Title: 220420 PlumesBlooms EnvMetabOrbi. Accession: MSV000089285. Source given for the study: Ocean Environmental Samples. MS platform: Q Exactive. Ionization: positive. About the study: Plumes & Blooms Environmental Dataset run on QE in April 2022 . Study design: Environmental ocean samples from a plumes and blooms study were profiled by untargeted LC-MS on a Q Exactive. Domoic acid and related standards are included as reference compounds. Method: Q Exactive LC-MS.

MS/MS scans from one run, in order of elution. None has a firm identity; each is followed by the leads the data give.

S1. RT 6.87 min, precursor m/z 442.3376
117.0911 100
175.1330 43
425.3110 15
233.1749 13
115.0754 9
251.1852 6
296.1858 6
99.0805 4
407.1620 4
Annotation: [M+NH4]+ of C21H44O8, probably PPG (7), CC(O)COC(C)COC(C)COC(C)COC(C)COC(C)COC(C)CO. Likely class: Organooxygen compounds. Confidence 0.73.
Structure candidates for C21H44O8 [M+NH4]+, most likely first: PPG (7), CC(O)COC(C)COC(C)COC(C)COC(C)COC(C)COC(C)CO, p=0.73; CC(O)COCC(C)OCC(C)OCC(C)OCC(C)OCC(C)OCC(C)O, p=0.04; not listed, p=0.23
Fragment ions: 425.3110 C21H45O8+ (NH3 lost); 251.1852 C12H27O5+; 233.1749 C12H25O4+; 175.1330 C9H19O3+; 117.0911 C6H13O2+; 115.0754 C6H11O2+; 99.0805 C6H11O+

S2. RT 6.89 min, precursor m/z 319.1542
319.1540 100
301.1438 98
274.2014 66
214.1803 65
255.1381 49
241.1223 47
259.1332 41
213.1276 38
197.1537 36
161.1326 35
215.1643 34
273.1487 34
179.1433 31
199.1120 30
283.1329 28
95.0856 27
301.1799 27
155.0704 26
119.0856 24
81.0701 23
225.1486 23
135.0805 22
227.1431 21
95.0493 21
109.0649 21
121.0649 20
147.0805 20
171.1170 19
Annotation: Ion C18H23O5+, likely [M+H]+ of C18H22O5; structure open. Confidence 0.83.
Structure candidates for C18H22O5 [M+H]+, most likely first: Laurycolactone A, CC1=CC(=O)C2(C)C1CC(=O)C1(C)C3C(=O)OC(C3C)C(O)C21, p=0.39; 3-hydroxy-5,17-dioxo-4,5-secoestra-2,10-diene-3-oic acid, CC12CCC3C(=CC=C(O)C(=O)O)C(=O)CCC3C1CCC2=O, p=0.12; CC1=C(C)C2OC1C1(CC(=O)O)C3(C)CC4OC(=O)C21C4(C)C3, p=0.07; 13-deoxytetrodecamycin, C=C1OC(=O)C2=C1OC1C(O)C3CCCCC3C(C)(C2=O)C1C, p=0.05; CC12CCC3C(CCC45OC4C(=O)C4OC4C35O)C1CCC2=O, p=0.05; not listed, p=0.32
Fragment ions: 319.1540 C18H23O5+ precursor; 301.1438 C18H21O4+ (H2O lost); 283.1329 C18H19O3+ (2 H2O lost); 273.1487 C17H21O3+ (CH2O2 lost); 259.1332 C16H19O3+ (C2H4O2 lost); 255.1381 C17H19O2+ (CH2O2 + H2O lost); 241.1223 C16H17O2+ (C2H6O3 lost); 227.1431 C16H19O+ (C2H4O4 lost); 213.1276 C15H17O+; 199.1120 C14H15O+; 179.1433 C12H19O+; 171.1170 C13H15+; 161.1326 C12H17+; 155.0704 C8H11O3+; 147.0805 C10H11O+; 135.0805 C9H11O+; 121.0649 C8H9O+; 119.0856 C9H11+; 109.0649 C7H9O+; 95.0856 C7H11+; 95.0493 C6H7O+; 81.0701 C6H9+

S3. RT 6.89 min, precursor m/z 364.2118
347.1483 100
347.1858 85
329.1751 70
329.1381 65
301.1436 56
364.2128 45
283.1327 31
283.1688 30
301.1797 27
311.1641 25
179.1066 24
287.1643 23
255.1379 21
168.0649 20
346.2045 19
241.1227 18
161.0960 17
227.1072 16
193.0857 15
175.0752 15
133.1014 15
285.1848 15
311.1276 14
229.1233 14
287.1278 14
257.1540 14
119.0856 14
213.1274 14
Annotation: Ion C20H30NO5+, likely [M+NH4]+ of C20H26O5; structure open. Confidence 0.96.
Fragment ions: 364.2128 C20H30NO5+ precursor; 347.1858 C20H27O5+ (NH3 lost); 329.1751 C20H25O4+ (H2O + NH3 lost); 311.1641 C20H23O3+ (2 H2O + NH3 lost); 301.1797 C19H25O3+ (CH5NO2 lost); 301.1436 C18H21O4+ (C2H9NO lost); 287.1643 C18H23O3+ (C2H7NO2 lost); 287.1278 C17H19O4+ (C3H11NO lost); 285.1848 C19H25O2+ (CH5NO3 lost); 283.1688 C19H23O2+ (CH7NO3 lost); 283.1327 C18H19O3+ (C2H11NO2 lost); 257.1540 C17H21O2+; 255.1379 C17H19O2+; 229.1233 C15H17O2+; 213.1274 C15H17O+; 193.0857 C11H13O3+; 179.1066 C11H15O2+; 175.0752 C11H11O2+; 168.0649 C8H10NO3+; 161.0960 C11H13O+; 133.1014 C10H13+; 119.0856 C9H11+

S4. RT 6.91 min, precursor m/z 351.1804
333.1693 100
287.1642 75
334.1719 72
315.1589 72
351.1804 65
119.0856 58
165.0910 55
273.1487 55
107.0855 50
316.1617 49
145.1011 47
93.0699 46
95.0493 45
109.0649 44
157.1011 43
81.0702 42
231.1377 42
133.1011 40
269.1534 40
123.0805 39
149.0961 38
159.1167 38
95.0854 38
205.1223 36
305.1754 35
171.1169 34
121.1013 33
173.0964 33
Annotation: Ion C19H27O6+, likely [M+H]+ of C19H26O6; structure open. Confidence 0.85.
Fragment ions: 351.1804 C19H27O6+ precursor; 333.1693 C19H25O5+ (H2O lost); 315.1589 C19H23O4+ (2 H2O lost); 305.1754 C18H25O4+ (CH2O2 lost); 287.1642 C18H23O3+ (CH2O2 + H2O lost); 273.1487 C17H21O3+ (C2H6O3 lost); 269.1534 C18H21O2+ (CH6O4 lost); 231.1377 C15H19O2+; 205.1223 C13H17O2+; 173.0964 C12H13O+; 171.1169 C13H15+; 165.0910 C10H13O2+; 159.1167 C12H15+; 157.1011 C12H13+; 149.0961 C10H13O+; 145.1011 C11H13+; 133.1011 C10H13+; 123.0805 C8H11O+; 121.1013 C9H13+; 119.0856 C9H11+; 109.0649 C7H9O+; 107.0855 C8H11+; 95.0854 C7H11+; 95.0493 C6H7O+; 93.0699 C7H9+; 81.0702 C6H9+

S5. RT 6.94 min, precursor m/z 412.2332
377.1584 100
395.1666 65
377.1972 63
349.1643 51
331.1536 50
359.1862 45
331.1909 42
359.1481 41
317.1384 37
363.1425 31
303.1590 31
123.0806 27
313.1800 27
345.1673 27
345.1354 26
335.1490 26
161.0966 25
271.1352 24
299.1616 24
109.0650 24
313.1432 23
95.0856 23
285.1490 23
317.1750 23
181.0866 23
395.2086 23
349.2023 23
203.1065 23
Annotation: Ion C21H34NO7+, likely [M+NH4]+ of C21H30O7; structure open. Confidence 0.94.
Fragment ions: 377.1972 C21H29O6+ (H2O + NH3 lost); 359.1862 C21H27O5+ (2 H2O + NH3 lost); 349.2023 C20H29O5+ (CH5NO2 lost); 349.1643 C19H25O6+ (C2H9NO lost); 335.1490 C18H23O6+ (C3H11NO lost); 331.1909 C20H27O4+ (CH7NO3 lost); 331.1536 C19H23O5+ (C2H11NO2 lost); 317.1750 C19H25O4+ (C2H9NO3 lost); 317.1384 C18H21O5+ (C3H13NO2 lost); 313.1800 C20H25O3+ (CH9NO4 lost); 313.1432 C19H21O4+ (C2H13NO3 lost); 303.1590 C18H23O4+; 285.1490 C18H21O3+; 203.1065 C13H15O2+; 181.0866 C10H13O3+; 161.0966 C11H13O+; 123.0806 C8H11O+; 109.0650 C7H9O+; 95.0856 C7H11+

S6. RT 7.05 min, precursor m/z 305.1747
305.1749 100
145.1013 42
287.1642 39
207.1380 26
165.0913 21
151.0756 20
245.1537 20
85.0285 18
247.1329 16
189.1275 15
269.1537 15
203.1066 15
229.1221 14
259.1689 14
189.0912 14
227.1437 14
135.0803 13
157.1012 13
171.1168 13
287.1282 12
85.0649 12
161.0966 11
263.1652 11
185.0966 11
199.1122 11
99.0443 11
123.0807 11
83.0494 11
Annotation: The ion is C18H25O4+. A better scan would help confirm this. Confidence 0.98.
Fragment ions: 305.1749 C18H25O4+ precursor; 287.1642 C18H23O3+ (H2O lost); 269.1537 C18H21O2+ (2 H2O lost); 263.1652 C16H23O3+ (C2H2O lost); 259.1689 C17H23O2+ (CH2O2 lost); 247.1329 C15H19O3+ (C3H6O lost); 245.1537 C16H21O2+ (C2H4O2 lost); 229.1221 C15H17O2+ (C3H8O2 lost); 227.1437 C16H19O+ (C2H6O3 lost); 207.1380 C13H19O2+ (C5H6O2 lost); 203.1066 C13H15O2+; 199.1122 C14H15O+; 189.1275 C13H17O+; 189.0912 C12H13O2+; 185.0966 C13H13O+; 171.1168 C13H15+; 165.0913 C10H13O2+; 161.0966 C11H13O+; 157.1012 C12H13+; 151.0756 C9H11O2+; 145.1013 C11H13+; 135.0803 C9H11O+; 123.0807 C8H11O+; 99.0443 C5H7O2+; 85.0649 C5H9O+; 85.0285 C4H5O2+; 83.0494 C5H7O+

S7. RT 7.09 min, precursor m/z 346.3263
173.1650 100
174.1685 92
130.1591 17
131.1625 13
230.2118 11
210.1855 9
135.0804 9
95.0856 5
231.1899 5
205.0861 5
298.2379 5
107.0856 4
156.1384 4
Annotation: The ion is C18H41N4O2+. What was isolated is the M+1 isotope of that ion. Confidence 0.91.

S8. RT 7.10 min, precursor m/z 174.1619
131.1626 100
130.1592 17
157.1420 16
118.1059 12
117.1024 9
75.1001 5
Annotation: Small ions: 130.1592 C8H20N+, 117.1024 C5H13N2O+.

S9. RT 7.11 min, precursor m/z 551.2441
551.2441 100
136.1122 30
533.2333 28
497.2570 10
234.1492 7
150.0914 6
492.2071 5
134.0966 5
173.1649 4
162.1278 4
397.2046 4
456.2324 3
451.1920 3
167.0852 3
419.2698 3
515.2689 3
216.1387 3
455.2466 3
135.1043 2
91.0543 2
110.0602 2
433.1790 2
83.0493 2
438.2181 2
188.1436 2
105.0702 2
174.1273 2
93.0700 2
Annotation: Candidate ion formulas, none certain: C29H41Cl2N2O4+ (score 0.31, explains 96%). Neutral losses: H2O to 533.2333. Small ions: 173.1649 C9H21N2O+, 162.1278 C11H16N+, 150.0914 C9H12NO+, 136.1122 C9H14N+, 134.0966 C9H12N+, 110.0602 C6H8NO+, 105.0702 C8H9+, 93.0700 C7H9+, 91.0543 C7H7+, 83.0493 C5H7O+.

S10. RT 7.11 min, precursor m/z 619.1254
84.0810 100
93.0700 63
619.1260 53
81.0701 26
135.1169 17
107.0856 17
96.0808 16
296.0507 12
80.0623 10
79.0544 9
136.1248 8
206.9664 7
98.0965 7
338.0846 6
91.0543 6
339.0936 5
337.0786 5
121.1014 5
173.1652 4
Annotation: Small ions: 135.1169 C10H15+, 107.0856 C8H11+, 98.0965 C6H12N+, 96.0808 C6H10N+, 93.0700 C7H9+, 91.0543 C7H7+, 84.0810 C5H10N+, 81.0701 C6H9+, 79.0544 C6H7+.

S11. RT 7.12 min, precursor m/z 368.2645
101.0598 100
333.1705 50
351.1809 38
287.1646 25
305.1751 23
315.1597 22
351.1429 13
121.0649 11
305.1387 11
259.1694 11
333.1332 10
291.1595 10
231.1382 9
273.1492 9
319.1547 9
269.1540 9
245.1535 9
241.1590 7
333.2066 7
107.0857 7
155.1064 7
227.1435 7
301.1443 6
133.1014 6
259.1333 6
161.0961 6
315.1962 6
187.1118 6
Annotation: Ion C17H38NO7+, likely [M+NH4]+ of C17H34O7; structure open. Some main peaks are unassigned, so the spectrum may be mixed.

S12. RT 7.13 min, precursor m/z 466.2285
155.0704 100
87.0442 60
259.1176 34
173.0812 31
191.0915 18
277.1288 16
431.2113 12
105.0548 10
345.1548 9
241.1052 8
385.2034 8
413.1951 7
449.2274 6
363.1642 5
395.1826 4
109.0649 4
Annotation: [M+NH4]+ of C20H32O11, probably CC(O)CC(=O)OC(C)CC(=O)OC(C)CC(=O)OC(C)CC(=O)OC(C)CC(=O)O. Likely class: Carboxylic acids and derivatives. Confidence 0.71.
Structure candidates for C20H32O11 [M+NH4]+, most likely first: CC(O)CC(=O)OC(C)CC(=O)OC(C)CC(=O)OC(C)CC(=O)OC(C)CC(=O)O, p=0.71; not listed, p=0.29
Fragment ions: 363.1642 C16H27O9+; 345.1548 C16H25O8+; 277.1288 C12H21O7+; 259.1176 C12H19O6+; 191.0915 C8H15O5+; 173.0812 C8H13O4+; 155.0704 C8H11O3+; 109.0649 C7H9O+; 105.0548 C4H9O3+; 87.0442 C4H7O2+

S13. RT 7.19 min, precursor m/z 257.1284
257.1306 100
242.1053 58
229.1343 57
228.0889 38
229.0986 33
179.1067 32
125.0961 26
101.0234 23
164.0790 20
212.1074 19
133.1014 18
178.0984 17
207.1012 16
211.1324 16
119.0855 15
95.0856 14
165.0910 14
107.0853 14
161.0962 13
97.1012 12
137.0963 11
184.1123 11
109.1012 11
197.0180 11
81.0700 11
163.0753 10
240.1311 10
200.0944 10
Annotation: Candidate ion formulas, none certain: C15H17N2O2+ (score 0.65, explains 71%). Top candidate: [M+H]+ of C15H16N2O2. Assuming C15H17N2O2+: fragments: 229.1343 C14H17N2O+, 212.1074 C14H14NO+, 184.1123 C13H14N+, 179.1067 C11H15O2+, 165.0910 C10H13O2+, 163.0753 C10H11O2+, 161.0962 C11H13O+, 137.0963 C9H13O+, 133.1014 C10H13+, 125.0961 C8H13O+, 119.0855 C9H11+, 109.1012 C8H13+, 107.0853 C8H11+, 97.1012 C7H13+, 95.0856 C7H11+, 81.0700 C6H9+. Neutral losses: CO to 229.1343, CH3NO to 212.1074.

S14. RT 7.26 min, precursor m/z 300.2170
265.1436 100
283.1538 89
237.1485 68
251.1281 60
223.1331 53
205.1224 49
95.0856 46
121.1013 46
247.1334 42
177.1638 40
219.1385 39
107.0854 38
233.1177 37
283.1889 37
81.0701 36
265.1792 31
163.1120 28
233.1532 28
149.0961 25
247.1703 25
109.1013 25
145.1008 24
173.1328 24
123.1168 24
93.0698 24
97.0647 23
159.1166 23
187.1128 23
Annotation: Ion C16H30NO4+, likely [M+NH4]+ of C16H26O4; structure open. Confidence 0.97.
Fragment ions: 265.1792 C16H25O3+ (H2O + NH3 lost); 247.1703 C16H23O2+ (2 H2O + NH3 lost); 237.1485 C14H21O3+ (C2H9NO lost); 233.1532 C15H21O2+ (CH9NO2 lost); 223.1331 C13H19O3+ (C3H11NO lost); 219.1385 C14H19O2+ (C2H11NO2 lost); 205.1224 C13H17O2+ (C3H13NO2 lost); 187.1128 C13H15O+; 177.1638 C13H21+; 173.1328 C13H17+; 163.1120 C11H15O+; 159.1166 C12H15+; 149.0961 C10H13O+; 145.1008 C11H13+; 123.1168 C9H15+; 121.1013 C9H13+; 109.1013 C8H13+; 107.0854 C8H11+; 97.0647 C6H9O+; 95.0856 C7H11+; 93.0698 C7H9+; 81.0701 C6H9+

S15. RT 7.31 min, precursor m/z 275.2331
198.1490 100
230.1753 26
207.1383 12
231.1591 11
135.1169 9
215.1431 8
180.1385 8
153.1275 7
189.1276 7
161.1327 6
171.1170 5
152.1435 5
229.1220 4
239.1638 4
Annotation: Ion formula probably C14H31N2O3+. Another ion of the same compound would help confirm this. Confidence 0.72.
Fragment ions: 230.1753 C12H24NO3+ (C2H7N lost); 198.1490 C11H20NO2+ (C3H11NO lost); 180.1385 C11H18NO+ (C3H13NO2 lost); 161.1327 C12H17+; 135.1169 C10H15+

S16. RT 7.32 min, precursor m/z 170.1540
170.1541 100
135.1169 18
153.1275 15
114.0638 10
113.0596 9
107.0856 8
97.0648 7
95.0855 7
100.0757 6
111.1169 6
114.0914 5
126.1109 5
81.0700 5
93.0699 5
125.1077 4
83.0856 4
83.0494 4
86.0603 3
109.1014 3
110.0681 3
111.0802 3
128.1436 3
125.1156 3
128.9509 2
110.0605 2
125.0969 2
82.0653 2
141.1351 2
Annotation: Ion C10H20NO+, likely [M+H]+ of C10H19NO; structure open. Confidence 0.84.
Fragment ions: 170.1541 C10H20NO+ precursor; 153.1275 C10H17O+ (NH3 lost); 135.1169 C10H15+ (H2O + NH3 lost); 128.1436 C8H18N+ (C2H2O lost); 125.0969 C8H13O+ (C2H7N lost); 114.0914 C6H12NO+ (C4H8 lost); 111.1169 C8H15+ (C2H5NO lost); 111.0802 C7H11O+ (C3H9N lost); 109.1014 C8H13+ (C2H7NO lost); 107.0856 C8H11+ (C2H9NO lost); 100.0757 C5H10NO+ (C5H10 lost); 97.0648 C6H9O+ (C4H11N lost); 95.0855 C7H11+ (C3H9NO lost); 93.0699 C7H9+ (C3H11NO lost); 86.0603 C4H8NO+ (C6H12 lost); 83.0856 C6H11+ (C4H9NO lost); 83.0494 C5H7O+ (C5H13N lost); 82.0653 C5H8N+ (C5H12O lost); 81.0700 C6H9+ (C4H11NO lost)

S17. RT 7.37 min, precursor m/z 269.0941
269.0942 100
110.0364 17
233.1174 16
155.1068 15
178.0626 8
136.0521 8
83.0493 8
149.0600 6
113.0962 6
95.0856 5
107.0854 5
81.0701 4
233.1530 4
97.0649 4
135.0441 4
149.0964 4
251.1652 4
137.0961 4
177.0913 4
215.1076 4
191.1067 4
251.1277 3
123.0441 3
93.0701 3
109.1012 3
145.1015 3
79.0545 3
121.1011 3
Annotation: Candidate ion formulas, none certain: C14H18ClO3+ (score 0.14, explains 88%). Neutral losses: HCl to 233.1174. Small ions: 155.1068 C9H15O2+, 149.0964 C10H13O+, 145.1015 C11H13+, 137.0961 C9H13O+, 123.0441 C7H7O2+, 121.1011 C9H13+, 113.0962 C7H13O+, 109.1012 C8H13+, 107.0854 C8H11+, 97.0649 C6H9O+, 95.0856 C7H11+, 93.0701 C7H9+, 83.0493 C5H7O+, 81.0701 C6H9+, 79.0545 C6H7+.

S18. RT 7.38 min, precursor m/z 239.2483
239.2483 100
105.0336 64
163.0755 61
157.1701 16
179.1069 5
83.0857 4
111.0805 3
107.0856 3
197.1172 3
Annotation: Ion formula probably C15H31N2+. The call may need more than this one scan. Some main peaks are unassigned, so the spectrum may be mixed.

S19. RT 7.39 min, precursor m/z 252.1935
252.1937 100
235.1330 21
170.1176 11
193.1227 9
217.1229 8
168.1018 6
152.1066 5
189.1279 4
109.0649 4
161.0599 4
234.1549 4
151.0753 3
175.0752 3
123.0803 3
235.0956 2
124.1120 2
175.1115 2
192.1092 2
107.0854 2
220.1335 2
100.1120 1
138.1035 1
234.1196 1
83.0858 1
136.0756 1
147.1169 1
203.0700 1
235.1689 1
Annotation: The ion is C13H27NNaO2+. Another ion of the same compound would help confirm this.
